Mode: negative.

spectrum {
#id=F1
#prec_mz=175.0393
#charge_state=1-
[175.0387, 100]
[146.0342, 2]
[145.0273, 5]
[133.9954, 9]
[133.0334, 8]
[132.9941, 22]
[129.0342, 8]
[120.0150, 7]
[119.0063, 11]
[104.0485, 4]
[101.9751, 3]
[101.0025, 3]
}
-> Tentative composition C10H7O3-. A better scan would help confirm this. Retention time: 5.5 min. Energy setting: 12.

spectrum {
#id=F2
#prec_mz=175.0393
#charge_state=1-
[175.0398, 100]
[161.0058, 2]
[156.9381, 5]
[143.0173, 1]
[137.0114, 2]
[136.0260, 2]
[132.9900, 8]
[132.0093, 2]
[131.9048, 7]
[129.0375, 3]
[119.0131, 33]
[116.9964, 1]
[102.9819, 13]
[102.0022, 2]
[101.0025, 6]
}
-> Reads as calcium adduct ion (CaC4H11N2O3-). Retention time: 6.8 min. Energy setting: 12.

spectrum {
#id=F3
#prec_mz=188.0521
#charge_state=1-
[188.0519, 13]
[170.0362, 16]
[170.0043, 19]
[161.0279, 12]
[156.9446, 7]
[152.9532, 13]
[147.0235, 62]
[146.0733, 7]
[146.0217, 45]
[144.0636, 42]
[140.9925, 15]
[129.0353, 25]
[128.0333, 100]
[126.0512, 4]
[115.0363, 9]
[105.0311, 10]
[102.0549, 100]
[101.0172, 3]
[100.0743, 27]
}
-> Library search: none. Formula: undetermined. Mass differences fit CO2 to 144.0636. Fragments with one fitting formula: 102.0549 C4H8NO2-. Retention time: 6.8 min. Energy setting: 13.

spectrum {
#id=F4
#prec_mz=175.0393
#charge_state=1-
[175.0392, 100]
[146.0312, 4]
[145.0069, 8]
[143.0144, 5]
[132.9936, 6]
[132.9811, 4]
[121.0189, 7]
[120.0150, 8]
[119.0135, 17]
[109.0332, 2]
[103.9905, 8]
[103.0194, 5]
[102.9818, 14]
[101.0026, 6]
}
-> Tentative composition C10H7O3-. A better scan would help confirm this. Retention time: 6.2 min. Energy setting: 12.

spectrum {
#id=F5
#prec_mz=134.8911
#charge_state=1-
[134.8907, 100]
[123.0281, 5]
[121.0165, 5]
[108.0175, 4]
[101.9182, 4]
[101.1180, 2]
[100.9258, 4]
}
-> Likely inorganic or metal-containing ion. A better scan would help confirm this. Retention time: 6.5 min. Energy setting: 8.

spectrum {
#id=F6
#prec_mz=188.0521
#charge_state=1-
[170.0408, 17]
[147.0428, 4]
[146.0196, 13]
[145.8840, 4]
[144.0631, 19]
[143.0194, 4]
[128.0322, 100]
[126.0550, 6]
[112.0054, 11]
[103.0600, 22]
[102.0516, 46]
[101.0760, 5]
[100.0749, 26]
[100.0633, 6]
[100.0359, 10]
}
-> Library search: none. Formula: undetermined. Mass differences fit H2O to 170.0408, CO2 to 144.0631, C2H4O2 to 128.0322, C3H2O3 to 102.0516. Retention time: 6.9 min. Energy setting: 13.

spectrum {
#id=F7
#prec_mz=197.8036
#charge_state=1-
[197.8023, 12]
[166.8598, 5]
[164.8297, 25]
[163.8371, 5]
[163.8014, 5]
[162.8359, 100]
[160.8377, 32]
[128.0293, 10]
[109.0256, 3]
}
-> Likely inorganic or metal-containing ion. Retention time: 6.7 min. Energy setting: 13.

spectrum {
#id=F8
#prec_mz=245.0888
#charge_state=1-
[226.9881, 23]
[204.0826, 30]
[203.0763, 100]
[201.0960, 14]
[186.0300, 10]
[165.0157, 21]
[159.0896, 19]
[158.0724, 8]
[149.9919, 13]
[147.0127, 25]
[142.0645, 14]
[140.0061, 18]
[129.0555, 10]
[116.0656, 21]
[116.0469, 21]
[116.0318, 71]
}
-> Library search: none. Formula: undetermined. Mass differences fit C3H2O3 to 159.0896, C5H7NO3 to 116.0469. Fragments with one fitting formula: 129.0555 C6H9O3-. Retention time: 6.3 min. Energy setting: 17.

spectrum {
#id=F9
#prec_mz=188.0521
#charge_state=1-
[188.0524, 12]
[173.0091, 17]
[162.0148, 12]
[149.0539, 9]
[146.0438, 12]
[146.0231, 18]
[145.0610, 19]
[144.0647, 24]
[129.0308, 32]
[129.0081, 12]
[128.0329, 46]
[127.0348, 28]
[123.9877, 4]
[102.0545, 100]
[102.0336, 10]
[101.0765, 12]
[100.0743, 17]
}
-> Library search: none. Formula: undetermined. Fragments with one fitting formula: 102.0545 C4H8NO2-, 102.0336 C7H4N-. Retention time: 6.4 min. Energy setting: 13.

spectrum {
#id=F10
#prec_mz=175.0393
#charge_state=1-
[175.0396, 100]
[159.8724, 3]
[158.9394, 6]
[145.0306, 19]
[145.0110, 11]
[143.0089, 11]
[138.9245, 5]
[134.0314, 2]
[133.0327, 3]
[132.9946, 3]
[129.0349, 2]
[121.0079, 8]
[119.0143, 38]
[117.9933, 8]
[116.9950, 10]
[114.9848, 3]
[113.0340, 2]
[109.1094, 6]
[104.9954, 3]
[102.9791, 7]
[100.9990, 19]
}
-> Reads as calcium adduct ion (CaC5H10N3Na-). Retention time: 7.1 min. Energy setting: 12.

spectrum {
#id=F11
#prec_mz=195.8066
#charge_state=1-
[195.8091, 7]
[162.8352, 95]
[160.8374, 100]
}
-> Likely inorganic or metal-containing ion. Retention time: 7.0 min. Energy setting: 13.2.

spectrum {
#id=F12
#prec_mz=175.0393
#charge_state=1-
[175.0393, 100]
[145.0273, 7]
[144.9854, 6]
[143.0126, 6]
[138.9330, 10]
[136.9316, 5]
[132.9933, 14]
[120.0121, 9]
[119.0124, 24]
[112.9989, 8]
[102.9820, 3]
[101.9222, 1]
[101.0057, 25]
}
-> Tentative composition C10H7O3-. A better scan would help confirm this. Retention time: 6.5 min. Energy setting: 12.

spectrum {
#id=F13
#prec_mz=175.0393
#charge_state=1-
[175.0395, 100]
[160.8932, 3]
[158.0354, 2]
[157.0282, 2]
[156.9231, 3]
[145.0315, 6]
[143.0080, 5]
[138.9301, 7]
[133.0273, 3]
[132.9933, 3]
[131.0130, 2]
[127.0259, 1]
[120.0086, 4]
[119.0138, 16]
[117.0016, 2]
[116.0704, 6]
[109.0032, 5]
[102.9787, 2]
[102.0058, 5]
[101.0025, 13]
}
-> Tentative composition C10H7O3-. Retention time: 6.3 min. Energy setting: 12.

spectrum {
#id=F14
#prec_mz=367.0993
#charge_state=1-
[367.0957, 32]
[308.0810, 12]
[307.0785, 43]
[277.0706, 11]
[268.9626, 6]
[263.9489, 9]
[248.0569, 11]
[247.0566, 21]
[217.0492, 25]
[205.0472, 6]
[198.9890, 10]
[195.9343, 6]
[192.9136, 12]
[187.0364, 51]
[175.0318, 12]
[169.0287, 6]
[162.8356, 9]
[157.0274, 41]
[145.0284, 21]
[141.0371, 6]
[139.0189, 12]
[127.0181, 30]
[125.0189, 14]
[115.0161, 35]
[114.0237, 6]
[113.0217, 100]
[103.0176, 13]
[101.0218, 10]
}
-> Tentative composition C17H19O9-. A better scan would help confirm this. Much of the strong signal is not assigned to this ion. Retention time: 6.4 min. Energy setting: 26.9.

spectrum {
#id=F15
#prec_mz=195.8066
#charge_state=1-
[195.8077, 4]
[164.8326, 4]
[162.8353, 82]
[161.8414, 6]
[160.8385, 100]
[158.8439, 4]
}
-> Likely inorganic or metal-containing ion. Retention time: 5.5 min. Energy setting: 13.2.

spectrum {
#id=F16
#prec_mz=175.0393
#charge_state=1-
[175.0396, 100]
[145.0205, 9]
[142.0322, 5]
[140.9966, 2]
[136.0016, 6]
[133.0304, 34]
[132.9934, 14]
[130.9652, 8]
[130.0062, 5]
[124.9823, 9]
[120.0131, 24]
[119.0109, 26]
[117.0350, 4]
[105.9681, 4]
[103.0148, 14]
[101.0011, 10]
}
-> Tentative composition C10H7O3-. A better scan would help confirm this. Retention time: 5.7 min. Energy setting: 12.

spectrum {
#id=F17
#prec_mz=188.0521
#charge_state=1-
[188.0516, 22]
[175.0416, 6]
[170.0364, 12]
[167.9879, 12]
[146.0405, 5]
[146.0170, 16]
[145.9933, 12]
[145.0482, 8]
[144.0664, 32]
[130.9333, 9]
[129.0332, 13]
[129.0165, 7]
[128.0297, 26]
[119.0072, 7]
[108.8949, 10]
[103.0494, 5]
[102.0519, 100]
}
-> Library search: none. Formula: undetermined. Mass differences fit C3H2O3 to 102.0519. Retention time: 6.3 min. Energy setting: 13.

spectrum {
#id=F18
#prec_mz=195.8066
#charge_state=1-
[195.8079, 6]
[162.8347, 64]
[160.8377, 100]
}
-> Likely inorganic or metal-containing ion. Retention time: 6.7 min. Energy setting: 13.2.

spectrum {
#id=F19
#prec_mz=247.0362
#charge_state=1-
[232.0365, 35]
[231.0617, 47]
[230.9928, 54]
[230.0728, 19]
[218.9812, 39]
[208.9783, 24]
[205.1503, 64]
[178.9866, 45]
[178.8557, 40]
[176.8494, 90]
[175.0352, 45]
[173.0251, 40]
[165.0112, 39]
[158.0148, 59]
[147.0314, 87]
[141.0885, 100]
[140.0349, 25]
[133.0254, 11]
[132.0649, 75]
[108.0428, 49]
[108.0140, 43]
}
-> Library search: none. Formula: undetermined. Fragments with one fitting formula: 132.0649 C5H10NO3-. Retention time: 6.7 min. Energy setting: 17.3.

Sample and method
Source: Homo sapiens
MS platform: Agilent 6550 QTOF
Sample metadata: material: follicular fluid; method: HILIC negative mode; sample source: Follicular fluid; fertility status: Control
Study: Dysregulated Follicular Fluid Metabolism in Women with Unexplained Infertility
